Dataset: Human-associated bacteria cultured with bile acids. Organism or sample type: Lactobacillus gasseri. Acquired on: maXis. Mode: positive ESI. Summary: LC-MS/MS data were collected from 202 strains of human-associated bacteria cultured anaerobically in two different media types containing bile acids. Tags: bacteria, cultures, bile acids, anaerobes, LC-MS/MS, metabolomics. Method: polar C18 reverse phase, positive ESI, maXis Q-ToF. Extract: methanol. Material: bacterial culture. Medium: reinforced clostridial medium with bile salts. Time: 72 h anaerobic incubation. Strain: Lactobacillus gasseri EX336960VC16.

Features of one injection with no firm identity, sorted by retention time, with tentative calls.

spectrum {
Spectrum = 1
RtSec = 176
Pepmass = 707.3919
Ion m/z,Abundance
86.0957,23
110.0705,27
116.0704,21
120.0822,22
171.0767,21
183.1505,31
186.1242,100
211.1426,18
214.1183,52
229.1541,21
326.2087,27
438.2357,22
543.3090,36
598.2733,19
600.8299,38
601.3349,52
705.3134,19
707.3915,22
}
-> Small ions: 116.0704 C5H10NO2+, 110.0705 C5H8N3+, 86.0957 C5H12N+. Formula: undetermined. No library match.

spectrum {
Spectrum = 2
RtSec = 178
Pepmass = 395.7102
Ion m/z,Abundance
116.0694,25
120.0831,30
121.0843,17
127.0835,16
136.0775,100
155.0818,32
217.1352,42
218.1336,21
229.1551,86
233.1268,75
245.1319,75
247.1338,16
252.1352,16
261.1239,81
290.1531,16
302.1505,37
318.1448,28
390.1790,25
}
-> Formula: undetermined. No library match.

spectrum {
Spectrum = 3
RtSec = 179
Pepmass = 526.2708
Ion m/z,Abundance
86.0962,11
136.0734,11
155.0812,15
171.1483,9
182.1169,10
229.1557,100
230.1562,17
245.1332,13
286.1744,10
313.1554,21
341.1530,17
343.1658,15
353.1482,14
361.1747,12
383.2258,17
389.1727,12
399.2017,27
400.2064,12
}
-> Small ions: 86.0962 C5H12N+. Formula: undetermined. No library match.

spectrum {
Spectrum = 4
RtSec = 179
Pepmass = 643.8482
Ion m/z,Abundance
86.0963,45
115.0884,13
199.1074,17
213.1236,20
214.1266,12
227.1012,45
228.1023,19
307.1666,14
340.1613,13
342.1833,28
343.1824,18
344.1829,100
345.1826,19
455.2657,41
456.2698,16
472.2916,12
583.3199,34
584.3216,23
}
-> Small ions: 86.0963 C5H12N+. Formula: undetermined. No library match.

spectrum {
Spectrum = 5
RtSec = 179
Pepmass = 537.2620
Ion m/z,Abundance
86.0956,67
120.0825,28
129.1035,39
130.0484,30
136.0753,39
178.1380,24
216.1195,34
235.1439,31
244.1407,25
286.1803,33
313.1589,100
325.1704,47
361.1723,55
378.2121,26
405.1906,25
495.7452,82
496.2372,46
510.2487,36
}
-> Precursor loses HCN to 510.2487. Small ions: 86.0956 C5H12N+. Formula: undetermined. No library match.

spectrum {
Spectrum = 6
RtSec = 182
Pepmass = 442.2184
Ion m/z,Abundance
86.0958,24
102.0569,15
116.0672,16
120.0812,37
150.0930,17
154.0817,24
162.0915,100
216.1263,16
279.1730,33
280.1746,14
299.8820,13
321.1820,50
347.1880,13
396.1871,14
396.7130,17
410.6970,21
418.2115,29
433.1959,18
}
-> Small ions: 120.0812 C8H10N+, 86.0958 C5H12N+. Formula: undetermined. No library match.

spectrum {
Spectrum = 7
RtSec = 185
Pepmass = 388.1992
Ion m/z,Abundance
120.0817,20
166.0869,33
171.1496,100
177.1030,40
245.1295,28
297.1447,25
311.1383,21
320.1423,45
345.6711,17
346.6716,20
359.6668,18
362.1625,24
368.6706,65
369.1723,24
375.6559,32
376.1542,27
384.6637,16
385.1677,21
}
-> Small ions: 171.1496 C9H19N2O+, 166.0869 C9H12NO2+. Formula: undetermined. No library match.

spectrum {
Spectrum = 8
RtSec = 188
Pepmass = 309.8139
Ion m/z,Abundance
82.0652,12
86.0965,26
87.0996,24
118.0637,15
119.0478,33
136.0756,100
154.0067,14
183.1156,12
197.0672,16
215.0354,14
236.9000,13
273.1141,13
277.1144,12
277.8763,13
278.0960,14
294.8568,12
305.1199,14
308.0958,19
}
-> Small ions: 86.0965 C5H12N+, 82.0652 C5H8N+. Formula: undetermined. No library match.

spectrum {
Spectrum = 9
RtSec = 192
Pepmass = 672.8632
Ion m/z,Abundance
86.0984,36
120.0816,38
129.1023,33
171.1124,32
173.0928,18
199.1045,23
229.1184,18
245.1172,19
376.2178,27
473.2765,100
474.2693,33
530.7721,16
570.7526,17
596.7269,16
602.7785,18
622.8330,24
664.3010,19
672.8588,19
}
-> Small ions: 129.1023 C6H13N2O+. Formula: undetermined. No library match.

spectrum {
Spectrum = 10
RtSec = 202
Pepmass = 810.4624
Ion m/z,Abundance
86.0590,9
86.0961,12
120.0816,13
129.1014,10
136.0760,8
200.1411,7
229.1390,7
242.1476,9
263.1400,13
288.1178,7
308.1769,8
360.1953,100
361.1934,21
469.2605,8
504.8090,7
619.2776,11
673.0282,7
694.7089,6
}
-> Small ions: 136.0760 C8H10NO+, 86.0961 C5H12N+, 86.0590 C4H8NO+. Formula: undetermined. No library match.

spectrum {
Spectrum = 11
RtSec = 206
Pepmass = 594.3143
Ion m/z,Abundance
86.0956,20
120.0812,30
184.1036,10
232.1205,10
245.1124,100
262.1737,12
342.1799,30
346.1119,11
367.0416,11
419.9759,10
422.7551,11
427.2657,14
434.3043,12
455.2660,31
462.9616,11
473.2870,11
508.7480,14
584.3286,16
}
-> Small ions: 120.0812 C8H10N+, 86.0956 C5H12N+. Formula: undetermined. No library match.

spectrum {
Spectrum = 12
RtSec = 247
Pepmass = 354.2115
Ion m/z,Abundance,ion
84.9599,16,
99.0226,9,
109.1001,8,C8H13+
139.0058,8,
165.0664,8,
167.9428,8,
211.9347,9,
216.8988,10,
218.8761,9,
219.8221,11,
222.9558,13,
233.1908,100,C16H25O+
234.1933,25,
269.9396,10,
273.0247,9,
274.0760,9,
330.9146,8,
334.9210,12,
}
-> Ion formula probably C19H32NO3S+. This scan alone may not settle the call.

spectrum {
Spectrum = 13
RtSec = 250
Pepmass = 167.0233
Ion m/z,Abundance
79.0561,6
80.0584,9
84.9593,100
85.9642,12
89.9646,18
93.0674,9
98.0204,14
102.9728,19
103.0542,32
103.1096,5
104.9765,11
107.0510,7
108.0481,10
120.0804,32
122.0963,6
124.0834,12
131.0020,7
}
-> Formula: undetermined. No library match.

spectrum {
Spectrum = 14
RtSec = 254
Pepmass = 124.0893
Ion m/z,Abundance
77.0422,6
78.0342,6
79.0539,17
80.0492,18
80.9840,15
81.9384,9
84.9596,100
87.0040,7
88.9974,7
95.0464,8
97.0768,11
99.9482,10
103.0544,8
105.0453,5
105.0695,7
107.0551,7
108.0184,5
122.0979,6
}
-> Small ions: 97.0768 C5H9N2+, 79.0539 C6H7+. Formula: undetermined. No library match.

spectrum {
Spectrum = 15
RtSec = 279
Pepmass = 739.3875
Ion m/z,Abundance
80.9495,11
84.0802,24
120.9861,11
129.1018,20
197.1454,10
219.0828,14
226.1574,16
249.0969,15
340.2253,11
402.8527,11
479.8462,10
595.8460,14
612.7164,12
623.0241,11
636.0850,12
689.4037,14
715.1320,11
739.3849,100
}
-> Small ions: 84.0802 C5H10N+. Formula: undetermined. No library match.

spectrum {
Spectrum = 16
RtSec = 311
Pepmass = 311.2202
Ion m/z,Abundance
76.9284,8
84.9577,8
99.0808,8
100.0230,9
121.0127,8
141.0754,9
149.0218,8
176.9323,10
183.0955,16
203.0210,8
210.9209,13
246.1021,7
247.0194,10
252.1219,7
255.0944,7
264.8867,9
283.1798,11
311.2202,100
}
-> Ion formula probably C16H32NaO4+. Another ion of the same compound would help confirm this.

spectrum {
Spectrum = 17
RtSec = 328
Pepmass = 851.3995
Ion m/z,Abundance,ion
142.9389,8,
211.1402,8,
229.1062,8,C11H17O5+
321.0376,9,
378.2068,10,
398.7214,9,
428.3055,10,
435.0233,13,
436.8238,8,
437.1958,100,C26H29O6+
438.1984,19,
439.2056,15,C33H27O+
464.8170,8,
568.0313,9,
590.7506,9,
597.9214,9,
668.2096,10,
723.7627,8,
}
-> Ion formula probably C48H60NaO12+. This scan alone may not settle the call.

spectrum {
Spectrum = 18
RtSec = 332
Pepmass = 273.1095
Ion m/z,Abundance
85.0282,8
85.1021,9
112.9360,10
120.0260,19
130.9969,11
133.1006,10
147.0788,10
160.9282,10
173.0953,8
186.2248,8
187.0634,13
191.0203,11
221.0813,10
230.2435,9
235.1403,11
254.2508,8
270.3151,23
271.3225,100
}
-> Small ions: 133.1006 C10H13+, 85.0282 C4H5O2+. Formula: undetermined. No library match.

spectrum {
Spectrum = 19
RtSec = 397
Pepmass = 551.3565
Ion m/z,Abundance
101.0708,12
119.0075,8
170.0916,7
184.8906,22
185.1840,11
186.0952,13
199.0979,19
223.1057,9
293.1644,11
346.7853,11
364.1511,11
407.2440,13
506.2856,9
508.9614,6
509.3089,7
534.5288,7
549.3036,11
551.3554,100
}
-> Precursor loses C3H6 to 509.3089. Small ions: 170.0916 C7H12N3O2+, 101.0708 C4H9N2O+. Formula: undetermined. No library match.

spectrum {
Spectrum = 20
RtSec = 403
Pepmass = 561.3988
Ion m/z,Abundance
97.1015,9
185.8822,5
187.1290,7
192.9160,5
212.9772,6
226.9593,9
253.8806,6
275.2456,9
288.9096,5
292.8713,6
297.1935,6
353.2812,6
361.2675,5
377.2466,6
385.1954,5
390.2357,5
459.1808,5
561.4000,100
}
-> Ion formula probably C28H58NaO9+. This scan alone may not settle the call.

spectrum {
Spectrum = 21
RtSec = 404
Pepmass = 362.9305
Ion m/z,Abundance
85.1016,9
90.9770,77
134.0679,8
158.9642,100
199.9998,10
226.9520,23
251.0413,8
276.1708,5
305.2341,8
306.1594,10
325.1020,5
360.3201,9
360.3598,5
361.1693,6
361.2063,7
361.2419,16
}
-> Reads as inorganic or metal-containing ion.

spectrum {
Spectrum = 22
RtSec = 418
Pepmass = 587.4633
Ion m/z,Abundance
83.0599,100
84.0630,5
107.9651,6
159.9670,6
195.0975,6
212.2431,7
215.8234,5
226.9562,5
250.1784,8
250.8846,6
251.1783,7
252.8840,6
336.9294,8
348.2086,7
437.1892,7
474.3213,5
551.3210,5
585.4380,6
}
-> Small ions: 83.0599 C4H7N2+. Candidate ion formulas, none certain: C32H63N2O7+, score 0.10. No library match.
